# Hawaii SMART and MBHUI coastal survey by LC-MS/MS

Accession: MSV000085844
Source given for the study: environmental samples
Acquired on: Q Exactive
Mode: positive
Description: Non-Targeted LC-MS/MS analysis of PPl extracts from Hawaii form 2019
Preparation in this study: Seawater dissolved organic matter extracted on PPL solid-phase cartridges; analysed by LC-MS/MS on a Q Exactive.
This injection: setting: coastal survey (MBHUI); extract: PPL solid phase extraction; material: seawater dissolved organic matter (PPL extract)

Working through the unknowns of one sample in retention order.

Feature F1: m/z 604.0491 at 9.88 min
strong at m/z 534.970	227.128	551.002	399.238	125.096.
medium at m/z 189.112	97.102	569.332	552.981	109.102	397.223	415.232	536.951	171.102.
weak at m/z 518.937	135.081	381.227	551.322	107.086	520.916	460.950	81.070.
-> Fragments with one fitting formula: 171.102 C9H15O3+, 135.081 C9H11O+, 125.096 C8H13O+, 109.102 C8H13+, 107.086 C8H11+, 97.102 C7H13+, 81.070 C6H9+.

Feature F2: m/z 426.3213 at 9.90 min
strong at m/z 154.123 [C9H16NO+]	182.154 [C11H20NO+]	172.133 [C9H18NO2+].
medium at m/z 89.060	200.164 [C11H22NO2+]	390.301 [C24H40NO3+]	107.086 [C8H11+]	133.086	408.312 [C24H42NO4+]	109.102 [C8H13+]	95.086 [C7H11+]	196.170 [C12H22NO+]	140.107 [C8H14NO+]	149.096 [C10H13O+]	167.107 [C10H15O2+]	163.076 [C10H11O2+].
weak at m/z 93.070 [C7H9+]	81.071 [C6H9+]	105.034 [C7H5O+]	226.180	121.101 [C9H13+]	210.185 [C13H24NO+].
-> Ion C24H44NO5+, likely [M+H]+ of C24H43NO5; structure open. This scan alone may not settle the call. Estimated probability 0.77.

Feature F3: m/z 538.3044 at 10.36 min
strong at m/z 315.180	89.060 [C4H9O2+]	121.065 [C8H9O+]	441.321 [C25H45O6+]	133.086 [C6H13O3+]	165.091 [C10H13O2+].
medium at m/z 209.117 [C12H17O3+]	291.232 [C19H31O2+]	85.102 [C6H13+]	247.206 [C17H27O+].
weak at m/z 93.070 [C7H9+]	147.081 [C10H11O+]	177.112 [C8H17O4+]	458.348 [C25H48NO6+]	227.128 [C12H19O4+]	271.155 [C14H23O5+]	81.070	119.086	95.050	87.045	107.086	149.096.
-> Composition C25H48NO9S+; not identified further. Estimated probability 0.99.

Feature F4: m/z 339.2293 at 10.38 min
strong at m/z 227.104 [C8H20O5P+]	89.060 [C4H9O2+].
medium at m/z 145.122 [C8H17O2+]	101.097 [C6H13O+]	163.133	82.990 [H4O3P+]	153.031 [C4H10O4P+]	171.042 [C4H12O5P+]	83.086 [C6H11+]	135.021 [C4H8O3P+]	95.086 [C7H11+].
weak at m/z 81.071 [C6H9+]	121.065 [C8H9O+]	339.233 [precursor]	109.005 [C2H6O3P+]	93.070 [C7H9+]	109.102 [C8H13+]	107.086 [C8H11+]	121.102 [C9H13+]	107.071	135.117 [C10H15+]	165.091 [C10H13O2+].
-> Ion formula probably C16H36O5P+. Estimated probability 0.88.

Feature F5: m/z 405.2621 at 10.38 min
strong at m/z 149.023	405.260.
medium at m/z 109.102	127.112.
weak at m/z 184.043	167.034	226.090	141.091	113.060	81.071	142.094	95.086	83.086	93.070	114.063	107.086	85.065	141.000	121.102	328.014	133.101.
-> Fragments with one fitting formula: 149.023 C8H5O3+, 141.091 C8H13O2+, 127.112 C8H15O+, 113.060 C6H9O2+, 109.102 C8H13+. Often a marker: 149.023 (phthalate); isomers are possible. Tentative formulas, best first: C24H37O5+ 0.40. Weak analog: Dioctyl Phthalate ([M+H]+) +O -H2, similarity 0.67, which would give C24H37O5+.

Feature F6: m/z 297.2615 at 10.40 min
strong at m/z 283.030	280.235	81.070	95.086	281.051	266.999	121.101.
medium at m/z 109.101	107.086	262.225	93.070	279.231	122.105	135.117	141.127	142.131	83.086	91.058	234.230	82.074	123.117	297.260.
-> Composition C18H34NO2+; not identified further. The selected precursor is its M+1 isotope peak.

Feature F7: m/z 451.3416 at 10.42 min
strong at m/z 397.310	415.321 [C27H43O3+]	95.086 [C7H11+]	107.086 [C8H11+]	109.102 [C8H13+]	81.071 [C6H9+]	131.086 [C10H11+]	121.101 [C9H13+]	355.300 [C25H39O+]	133.101 [C10H13+]	159.117 [C12H15+]	145.101 [C11H13+]	373.311 [C25H41O2+]	93.070 [C7H9+]	313.288	105.070 [C8H9+]	119.086 [C9H11+].
medium at m/z 433.333 [C27H45O4+]	149.096 [C10H13O+]	210.185	189.091 [C12H13O2+]	224.201.
-> Composition C27H47O5+; not identified further. Estimated probability 1.00.

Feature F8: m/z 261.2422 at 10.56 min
strong at m/z 85.102 [C6H13+].
medium at m/z 149.023	103.076 [C5H11O2+].
weak at m/z 87.081 [C5H11O+]	243.175	243.211	95.086 [C7H11+]	89.060	107.086	81.070	119.086	93.071	147.117	83.086	177.091	99.117	159.117	105.070	145.101	173.132	109.101	135.117.
-> Ion C15H33O3+, likely [M+H]+ of C15H32O3; structure open. Estimated probability 0.83.
Candidates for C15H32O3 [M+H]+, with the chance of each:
  12% CCCCCCCCCCOCCOCC(C)O (in silico)
  88% something else

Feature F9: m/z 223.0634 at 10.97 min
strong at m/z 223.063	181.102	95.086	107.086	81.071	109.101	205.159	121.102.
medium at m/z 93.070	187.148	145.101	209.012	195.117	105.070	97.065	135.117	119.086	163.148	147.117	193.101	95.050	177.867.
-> Fragments with one fitting formula: 119.086 C9H11+, 107.086 C8H11+, 105.070 C8H9+, 97.065 C6H9O+, 95.086 C7H11+, 95.050 C6H7O+, 93.070 C7H9+, 81.071 C6H9+.

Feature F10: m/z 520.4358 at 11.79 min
strong at m/z 256.191 [C14H26NO3+]	112.076 [C6H10NO+].
medium at m/z 144.138 [C8H18NO+]	238.180 [C14H24NO2+].
weak at m/z 109.102 [C8H13+]	84.081 [C5H10N+]	126.128 [C8H16N+]	130.086	238.216	95.086	85.065	95.050	81.070	98.061	107.086.
-> Ion formula probably C32H58NO4+. Estimated probability 0.82.

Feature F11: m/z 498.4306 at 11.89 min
strong at m/z 140.107 [C8H14NO+]	93.070 [C7H9+]	95.086 [C7H11+].
medium at m/z 161.132 [C12H17+]	234.149 [C14H20NO2+]	201.164 [C15H21+]	236.202 [C15H26NO+]	145.102 [C11H13+]	97.102 [C7H13+]	159.117 [C12H15+].
weak at m/z 105.070 [C8H9+]	81.070 [C6H9+]	498.429 [precursor]	133.101 [C10H13+]	110.097 [C7H12N+]	119.086 [C9H11+]	109.102 [C8H13+]	91.055 [C7H7+]	219.175 [C15H23O+]	121.102 [C9H13+]	85.065 [C5H9O+]	149.133 [C11H17+].
-> Ion formula probably C33H56NO2+. Estimated probability 0.61.

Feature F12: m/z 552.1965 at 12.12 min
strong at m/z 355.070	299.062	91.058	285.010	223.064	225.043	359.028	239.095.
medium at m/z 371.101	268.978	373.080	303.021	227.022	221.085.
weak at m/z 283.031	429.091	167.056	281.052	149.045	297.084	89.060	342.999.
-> Likely siloxane background ion. Estimated probability 0.95.

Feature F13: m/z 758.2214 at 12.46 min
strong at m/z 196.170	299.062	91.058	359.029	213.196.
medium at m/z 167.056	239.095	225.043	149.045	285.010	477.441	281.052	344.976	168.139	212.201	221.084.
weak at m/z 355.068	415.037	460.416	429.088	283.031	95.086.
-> Fragments with one fitting formula: 168.139 C10H18NO+, 149.045 C5H9O5+, 95.086 C7H11+.

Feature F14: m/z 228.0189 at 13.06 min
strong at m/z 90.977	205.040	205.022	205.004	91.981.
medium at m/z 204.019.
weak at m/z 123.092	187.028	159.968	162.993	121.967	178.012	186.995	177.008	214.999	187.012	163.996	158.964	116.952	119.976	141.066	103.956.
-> Likely iron adduct ion: FeC7H12N2O3+. Estimated probability 0.74.
